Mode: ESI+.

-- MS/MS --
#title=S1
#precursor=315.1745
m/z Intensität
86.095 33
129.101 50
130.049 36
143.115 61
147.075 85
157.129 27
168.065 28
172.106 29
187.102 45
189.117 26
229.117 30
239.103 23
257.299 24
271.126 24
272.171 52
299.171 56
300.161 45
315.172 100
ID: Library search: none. Formula: undetermined. By mass alone: 86.095 C5H12N+. Possible markers: 86.095 (leucine or isoleucine immonium). RT = 77 s

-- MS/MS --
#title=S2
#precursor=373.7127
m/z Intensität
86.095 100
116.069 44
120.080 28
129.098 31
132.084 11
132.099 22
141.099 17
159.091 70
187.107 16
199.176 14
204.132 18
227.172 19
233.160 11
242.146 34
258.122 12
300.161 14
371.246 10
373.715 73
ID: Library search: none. Formula: undetermined. By mass alone: 116.069 C5H10NO2+, 86.095 C5H12N+. Possible markers: 86.095 (leucine or isoleucine immonium). RT = 156 s

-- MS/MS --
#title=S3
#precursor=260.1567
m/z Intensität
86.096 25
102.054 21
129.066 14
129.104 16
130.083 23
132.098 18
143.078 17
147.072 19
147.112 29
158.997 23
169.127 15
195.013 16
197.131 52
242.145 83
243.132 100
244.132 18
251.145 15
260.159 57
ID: Ion formula C11H22N3O4+; adduct and structure open. This scan alone may not settle the call. RT = 71 s

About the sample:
Species: Mus musculus
MS platform: maXis
Preparation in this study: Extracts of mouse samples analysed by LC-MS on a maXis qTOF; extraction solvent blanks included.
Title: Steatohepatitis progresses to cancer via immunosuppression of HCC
